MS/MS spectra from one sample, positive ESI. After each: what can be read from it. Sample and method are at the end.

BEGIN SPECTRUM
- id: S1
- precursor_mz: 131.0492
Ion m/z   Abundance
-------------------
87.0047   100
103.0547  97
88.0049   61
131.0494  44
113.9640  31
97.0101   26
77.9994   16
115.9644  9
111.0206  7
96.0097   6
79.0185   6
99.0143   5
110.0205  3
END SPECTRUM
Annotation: The ion is C9H7O+. Possibly formed in the source. Some main peaks are unassigned, so the spectrum may be mixed. Retention time: 1167 s.

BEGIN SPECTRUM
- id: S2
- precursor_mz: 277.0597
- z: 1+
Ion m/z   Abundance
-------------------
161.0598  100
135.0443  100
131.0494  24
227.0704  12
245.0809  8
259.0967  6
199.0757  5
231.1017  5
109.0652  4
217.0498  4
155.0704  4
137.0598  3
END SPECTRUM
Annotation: Likely calcium adduct ion: CaC8H14N4O3Na+. Retention time: 1169 s.

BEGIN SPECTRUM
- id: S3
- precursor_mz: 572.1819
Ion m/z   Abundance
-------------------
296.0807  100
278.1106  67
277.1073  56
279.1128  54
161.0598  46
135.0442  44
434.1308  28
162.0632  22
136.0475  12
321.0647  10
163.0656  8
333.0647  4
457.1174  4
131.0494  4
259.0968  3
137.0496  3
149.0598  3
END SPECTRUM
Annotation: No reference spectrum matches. No formula scored well. Retention time: 1169 s.

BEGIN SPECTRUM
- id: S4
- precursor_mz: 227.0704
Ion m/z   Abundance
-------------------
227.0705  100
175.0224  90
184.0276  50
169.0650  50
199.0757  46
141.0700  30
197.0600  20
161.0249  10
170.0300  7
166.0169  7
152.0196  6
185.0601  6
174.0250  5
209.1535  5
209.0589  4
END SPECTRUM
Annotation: Tentative composition C14H11O3+. Retention time: 1170 s.

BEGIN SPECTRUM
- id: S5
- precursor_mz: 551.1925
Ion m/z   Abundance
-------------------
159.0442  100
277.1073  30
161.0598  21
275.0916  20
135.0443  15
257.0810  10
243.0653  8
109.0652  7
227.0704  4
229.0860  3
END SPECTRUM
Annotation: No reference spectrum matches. Candidate ion formulas, none certain: C30H31O10+ 0.83. The first would be C30H30O10 as [M+H]+. If C30H31O10+: fragments: 277.1073 C15H17O5+, 275.0916 C15H15O5+, 257.0810 C15H13O4+, 243.0653 C14H11O4+, 161.0598 C10H9O2+, 159.0442 C10H7O2+, 135.0443 C8H7O2+, 109.0652 C7H9O+. Retention time: 1171 s.

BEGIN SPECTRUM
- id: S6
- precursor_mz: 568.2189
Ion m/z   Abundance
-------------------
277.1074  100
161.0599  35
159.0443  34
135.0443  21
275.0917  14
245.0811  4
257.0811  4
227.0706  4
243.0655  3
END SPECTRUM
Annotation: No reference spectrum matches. Candidate ion formulas, none certain: C30H34NO10+ 0.88. If C30H34NO10+: assigned ions: 277.1074 C15H17O5+, 275.0917 C15H15O5+, 257.0811 C15H13O4+, 245.0811 C14H13O4+, 161.0599 C10H9O2+, 159.0443 C10H7O2+, 135.0443 C8H7O2+. Retention time: 1172 s.

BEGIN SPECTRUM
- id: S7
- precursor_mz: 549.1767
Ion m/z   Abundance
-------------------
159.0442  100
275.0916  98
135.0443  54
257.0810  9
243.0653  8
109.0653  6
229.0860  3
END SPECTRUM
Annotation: Tentative composition C30H29O10+. This ion alone may not settle the call. Retention time: 1174 s.
Assigned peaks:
- 109.0653: C7H9O+
- 135.0443: C8H7O2+
- 159.0442: C10H7O2+
- 243.0653: C14H11O4+
- 257.0810: C15H13O4+
- 275.0916: C15H15O5+

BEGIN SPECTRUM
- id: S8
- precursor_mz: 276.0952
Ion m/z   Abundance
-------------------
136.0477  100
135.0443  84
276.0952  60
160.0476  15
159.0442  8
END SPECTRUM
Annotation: The ion is C15H15O5+. What was isolated is the M+1 isotope of that ion. Retention time: 1177 s.

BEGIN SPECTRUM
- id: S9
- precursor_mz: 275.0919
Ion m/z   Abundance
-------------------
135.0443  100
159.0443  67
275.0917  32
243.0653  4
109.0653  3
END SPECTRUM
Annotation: Tentatively methysticin, COC1=CC(=O)OC(C=Cc2ccc3c(c2)OCO3)C1 (C15H14O5, [M+H]+). Class: Kavalactones. Retention time: 1181 s.
Assigned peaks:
- 135.0443: C8H7O2+
- 159.0443: C10H7O2+
- 243.0653: C14H11O4+ loss of CH4O
- 275.0917: C15H15O5+ (precursor)
Chance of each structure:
- methysticin, COC1=CC(=O)OC(C=Cc2ccc3c(c2)OCO3)C1 as [M+H]+ 0.58
- COC1=CC(=O)OC(CC(O)c2ccc3c(c2)OCO3)C1 as [M+H-H2O]+ 0.13
- 7-(1,3-benzodioxol-5-yl)-3-methoxyhepta-2,4,6-trienoic acid, COC(C=CC=Cc1ccc2c(c1)OCO2)=CC(=O)O as [M+H]+ 0.04
- not listed 0.25

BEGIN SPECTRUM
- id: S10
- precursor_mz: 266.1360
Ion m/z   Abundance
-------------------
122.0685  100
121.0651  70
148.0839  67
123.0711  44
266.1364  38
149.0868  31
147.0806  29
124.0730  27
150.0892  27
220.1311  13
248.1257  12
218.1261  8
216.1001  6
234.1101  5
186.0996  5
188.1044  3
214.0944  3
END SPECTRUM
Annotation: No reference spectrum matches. No formula scored well. Mass differences fit H2O to 248.1257, CH2O2 to 220.1311. Retention time: 1190 s.

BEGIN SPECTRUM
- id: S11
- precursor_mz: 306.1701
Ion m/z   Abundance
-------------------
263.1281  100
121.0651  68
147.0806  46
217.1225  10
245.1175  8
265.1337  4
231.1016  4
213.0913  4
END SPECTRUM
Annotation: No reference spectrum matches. Candidate ion formulas, none certain: C17H24NO4+ 0.73. The first would be C17H23NO4 as [M+H]+. If C17H24NO4+: main product ions: 263.1281 C15H19O4+, 245.1175 C15H17O3+, 217.1225 C14H17O2+, 147.0806 C10H11O+, 121.0651 C8H9O+. Retention time: 1190 s.

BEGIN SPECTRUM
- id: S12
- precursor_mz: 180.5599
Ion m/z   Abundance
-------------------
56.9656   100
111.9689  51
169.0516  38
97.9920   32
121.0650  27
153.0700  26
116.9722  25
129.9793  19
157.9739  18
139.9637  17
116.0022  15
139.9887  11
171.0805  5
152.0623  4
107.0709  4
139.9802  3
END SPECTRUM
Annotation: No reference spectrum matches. No formula scored well. Retention time: 1191 s.

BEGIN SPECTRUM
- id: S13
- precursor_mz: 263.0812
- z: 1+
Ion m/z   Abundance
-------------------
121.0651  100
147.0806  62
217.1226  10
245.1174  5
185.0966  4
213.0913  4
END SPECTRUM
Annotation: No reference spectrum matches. Candidate ion formulas, none certain: C12H17NaO3P+ 0.09. Small ions: 121.0651 C8H9O+. Retention time: 1192 s.

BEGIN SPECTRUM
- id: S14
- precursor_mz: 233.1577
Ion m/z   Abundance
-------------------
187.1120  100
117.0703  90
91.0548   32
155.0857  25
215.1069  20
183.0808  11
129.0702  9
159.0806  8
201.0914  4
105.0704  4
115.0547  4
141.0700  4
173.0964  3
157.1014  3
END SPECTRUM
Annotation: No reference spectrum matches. No formula scored well. Retention time: 1200 s.

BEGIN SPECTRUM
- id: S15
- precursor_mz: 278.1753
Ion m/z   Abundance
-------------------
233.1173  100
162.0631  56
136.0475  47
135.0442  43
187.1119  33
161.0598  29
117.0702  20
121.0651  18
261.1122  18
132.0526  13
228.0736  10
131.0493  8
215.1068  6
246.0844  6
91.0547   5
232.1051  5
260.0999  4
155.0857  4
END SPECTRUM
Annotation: Tentative composition C16H24NO3+. Retention time: 1203 s.
Assigned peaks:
- 91.0547: C7H7+
- 117.0702: C9H9+
- 121.0651: C8H9O+
- 131.0493: C9H7O+
- 135.0442: C8H7O2+
- 161.0598: C10H9O2+
- 187.1119: C13H15O+ loss of C3H9NO2
- 215.1068: C14H15O2+ loss of C2H9NO
- 233.1173: C14H17O3+ loss of C2H7N

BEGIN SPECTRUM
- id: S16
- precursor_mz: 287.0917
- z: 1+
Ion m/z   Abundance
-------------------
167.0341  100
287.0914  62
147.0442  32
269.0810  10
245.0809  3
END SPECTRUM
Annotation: Likely Sakuranetin, COc1cc(O)c2c(c1)OC(c1ccc(O)cc1)CC2=O (C16H14O5, [M+H]+). Class: Flavonoids. Retention time: 1206 s.
Assigned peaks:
- 147.0442: C9H7O2+
- 167.0341: C8H7O4+
- 269.0810: C16H13O4+ loss of H2O
- 287.0914: C16H15O5+ (precursor)
Chance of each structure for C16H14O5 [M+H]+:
- Sakuranetin, COc1cc(O)c2c(c1)OC(c1ccc(O)cc1)CC2=O 0.72
- not listed 0.28

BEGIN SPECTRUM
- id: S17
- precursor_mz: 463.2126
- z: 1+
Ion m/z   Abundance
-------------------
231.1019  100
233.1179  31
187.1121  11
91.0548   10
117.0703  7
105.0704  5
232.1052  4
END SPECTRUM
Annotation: Tentatively Cc1cc2c(C(C)C)c(O)c(O)cc2c(O)c1-c1c(C)cc2c(C(C)C)c(O)c(O)cc2c1O (C28H30O6, [M+H]+). Retention time: 1207 s.
Assigned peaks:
- 91.0548: C7H7+
- 105.0704: C8H9+
- 117.0703: C9H9+
- 187.1121: C13H15O+
- 231.1019: C14H15O3+
- 233.1179: C14H17O3+
Chance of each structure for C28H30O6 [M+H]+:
- Cc1cc2c(C(C)C)c(O)c(O)cc2c(O)c1-c1c(C)cc2c(C(C)C)c(O)c(O)cc2c1O 0.65
- not listed 0.35

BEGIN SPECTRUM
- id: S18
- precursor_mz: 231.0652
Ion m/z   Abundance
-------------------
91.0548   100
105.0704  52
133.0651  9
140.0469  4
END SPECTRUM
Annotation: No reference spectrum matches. Candidate ion formulas, none certain: C13H11O4+ 0.82; C9H12KN4O+ 0.16. The first would be C13H10O4 as [M+H]+. If C13H11O4+: main product ions: 133.0651 C9H9O+, 91.0548 C7H7+. Retention time: 1209 s.

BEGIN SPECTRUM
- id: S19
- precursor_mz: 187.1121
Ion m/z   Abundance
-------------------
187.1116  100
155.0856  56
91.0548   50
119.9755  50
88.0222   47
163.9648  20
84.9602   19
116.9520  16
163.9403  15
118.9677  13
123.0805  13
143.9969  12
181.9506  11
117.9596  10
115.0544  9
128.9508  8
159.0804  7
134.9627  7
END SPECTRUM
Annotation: The ion is C13H15O+. Possibly formed in the source. Retention time: 1225 s.

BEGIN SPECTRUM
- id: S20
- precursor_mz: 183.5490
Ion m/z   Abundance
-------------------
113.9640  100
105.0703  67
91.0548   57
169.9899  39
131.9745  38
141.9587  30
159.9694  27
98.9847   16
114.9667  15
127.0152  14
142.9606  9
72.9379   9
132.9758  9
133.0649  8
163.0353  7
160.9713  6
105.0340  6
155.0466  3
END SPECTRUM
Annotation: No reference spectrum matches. No formula scored well. Retention time: 1238 s.

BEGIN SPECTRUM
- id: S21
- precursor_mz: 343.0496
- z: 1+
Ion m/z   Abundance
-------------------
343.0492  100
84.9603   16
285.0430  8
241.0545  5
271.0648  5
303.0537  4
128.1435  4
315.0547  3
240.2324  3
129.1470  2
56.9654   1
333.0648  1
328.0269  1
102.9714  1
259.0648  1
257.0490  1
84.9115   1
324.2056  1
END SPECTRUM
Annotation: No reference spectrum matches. No formula scored well. Mass differences fit CO to 315.0547. Small ions: 128.1435 C8H18N+. Retention time: 1243 s.

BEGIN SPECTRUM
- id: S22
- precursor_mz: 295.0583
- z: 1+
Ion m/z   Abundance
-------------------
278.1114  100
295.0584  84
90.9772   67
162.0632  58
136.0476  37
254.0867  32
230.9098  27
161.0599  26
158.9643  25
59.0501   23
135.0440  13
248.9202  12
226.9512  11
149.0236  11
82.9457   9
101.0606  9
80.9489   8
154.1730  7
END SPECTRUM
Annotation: The ion is C15H12NaO5+. This ion alone may not settle the call. Some main peaks are unassigned, so the spectrum may be mixed. Retention time: 1279 s.

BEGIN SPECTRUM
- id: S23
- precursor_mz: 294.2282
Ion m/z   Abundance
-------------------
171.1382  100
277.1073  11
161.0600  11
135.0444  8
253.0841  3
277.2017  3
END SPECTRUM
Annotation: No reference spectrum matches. Candidate ion formulas, none certain: C14H32NO5+ 0.26. Retention time: 1287 s.

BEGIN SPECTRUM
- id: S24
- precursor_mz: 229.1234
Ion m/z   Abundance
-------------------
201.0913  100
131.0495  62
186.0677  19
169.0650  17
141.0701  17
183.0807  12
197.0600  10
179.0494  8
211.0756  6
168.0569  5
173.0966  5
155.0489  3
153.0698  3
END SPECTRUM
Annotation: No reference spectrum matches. Candidate ion formulas, none certain: C15H17O2+ 0.54. If C15H17O2+: peaks explained: 201.0913 C13H13O2+, 183.0807 C13H11O+, 173.0966 C12H13O+, 169.0650 C12H9O+, 141.0701 C11H9+, 131.0495 C9H7O+. Mass differences fit C2H4 to 201.0913, C2H6O to 183.0807. Retention time: 1294 s.

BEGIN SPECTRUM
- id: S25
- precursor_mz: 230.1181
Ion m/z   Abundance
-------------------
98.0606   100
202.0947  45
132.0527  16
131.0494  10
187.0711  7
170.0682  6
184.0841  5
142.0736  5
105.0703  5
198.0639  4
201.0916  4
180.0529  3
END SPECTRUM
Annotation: Tentative composition C14H16NO2+. Retention time: 1299 s.
Assigned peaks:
- 98.0606: C5H8NO+
- 105.0703: C8H9+
- 131.0494: C9H7O+ loss of C5H9NO

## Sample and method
Organism or sample type: Piper methysticum
Mass spectrometer: Q Exactive
Material: stem
Strain: Honokane
Title: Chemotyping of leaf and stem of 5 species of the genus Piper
